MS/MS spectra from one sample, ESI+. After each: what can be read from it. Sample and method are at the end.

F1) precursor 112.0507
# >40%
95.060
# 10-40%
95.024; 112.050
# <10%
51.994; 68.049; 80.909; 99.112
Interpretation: The ion is C4H6N3O+. Much of the strong signal is not assigned to this ion. Eluted at 8.4 min.

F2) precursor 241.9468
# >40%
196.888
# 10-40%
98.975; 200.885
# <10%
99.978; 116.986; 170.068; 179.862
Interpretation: Reads as inorganic or metal-containing ion. Estimated probability 0.65. Eluted at 8.9 min.

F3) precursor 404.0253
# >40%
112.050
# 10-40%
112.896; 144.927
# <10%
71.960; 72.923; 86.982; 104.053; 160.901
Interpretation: Tentatively Cytidine 5'-diphosphate, N=c1ccn(C2OC(COP(=O)(O)OP(=O)(O)O)C(O)C2O)c(O)n1 (C9H15N3O11P2, [M+H]+). Estimated probability 0.61. Eluted at 7.9 min.
Assigned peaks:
  112.050: C4H6N3O+
Ranked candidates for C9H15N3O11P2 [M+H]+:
  Cytidine 5'-diphosphate, N=c1ccn(C2OC(COP(=O)(O)OP(=O)(O)O)C(O)C2O)c(O)n1 0.61
  Nc1ccn(C2OC(C(O)P(=O)(O)O)C(OP(=O)(O)O)C2O)c(=O)n1 0.04
  other 0.35

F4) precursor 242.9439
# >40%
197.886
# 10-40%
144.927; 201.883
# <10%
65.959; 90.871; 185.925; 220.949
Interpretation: Reads as inorganic or metal-containing ion. Estimated probability 0.65. Eluted at 9.1 min.

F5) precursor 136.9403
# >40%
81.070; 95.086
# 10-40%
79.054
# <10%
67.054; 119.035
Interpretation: Unknown. Eluted at 15.7 min.

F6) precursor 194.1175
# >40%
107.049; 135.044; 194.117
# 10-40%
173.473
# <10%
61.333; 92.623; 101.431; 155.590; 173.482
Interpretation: The ion is C11H16NO2+. Estimated probability 0.99. Eluted at 10.1 min.
Assigned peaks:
  107.049: C7H7O+ (C4H9NO lost)
  135.044: C8H7O2+ (C3H9N lost)
  194.117: precursor

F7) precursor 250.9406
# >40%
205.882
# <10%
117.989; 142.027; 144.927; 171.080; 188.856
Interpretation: Reads as inorganic or metal-containing ion. Estimated probability 0.65. Eluted at 9.1 min.

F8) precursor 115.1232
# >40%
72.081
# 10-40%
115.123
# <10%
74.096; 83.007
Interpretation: Likely formula C6H14N2 ([M+H]+, ion C6H15N2+). Estimated probability 0.86. Eluted at 16.0 min.
Assigned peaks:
  72.081: C4H10N+ (C2H5N lost)
  74.096: C4H12N+ (C2H3N lost)
  115.123: precursor

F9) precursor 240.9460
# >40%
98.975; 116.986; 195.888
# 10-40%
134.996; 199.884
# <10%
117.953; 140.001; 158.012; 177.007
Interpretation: Reads as inorganic or metal-containing ion. Estimated probability 0.80. Eluted at 8.9 min.

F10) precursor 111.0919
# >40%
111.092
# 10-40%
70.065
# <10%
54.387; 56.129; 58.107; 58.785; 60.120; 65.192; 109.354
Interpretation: The ion is C6H11N2+. A better scan would help confirm this. Eluted at 10.6 min.

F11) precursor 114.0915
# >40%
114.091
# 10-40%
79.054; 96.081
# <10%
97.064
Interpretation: [M+H]+ of C6H11NO; a weak lead is Caprolactam, OC1=NCCCCC1 or something close to it. Estimated probability 0.53. Eluted at 8.1 min.
Assigned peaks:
  79.054: C6H7+ (H2O + NH3 lost)
  96.081: C6H10N+ (H2O lost)
  97.064: C6H9O+ (NH3 lost)
  114.091: precursor
Ranked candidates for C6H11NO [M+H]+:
  Caprolactam, OC1=NCCCCC1 0.34
  Cyclohexanone oxime, ON=C1CCCCC1 0.04
  other 0.62

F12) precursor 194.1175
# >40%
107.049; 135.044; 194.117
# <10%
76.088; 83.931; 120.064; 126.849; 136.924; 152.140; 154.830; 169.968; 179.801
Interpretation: The ion is C11H16NO2+. A better scan would help confirm this. Estimated probability 0.97. Eluted at 11.9 min.
Assigned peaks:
  107.049: C7H7O+ (C4H9NO lost)
  135.044: C8H7O2+ (C3H9N lost)
  194.117: precursor

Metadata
Instrument: Thermo Fusion
Method: positive ion mode
Material: metabolite standards
Run type: standard
Dataset: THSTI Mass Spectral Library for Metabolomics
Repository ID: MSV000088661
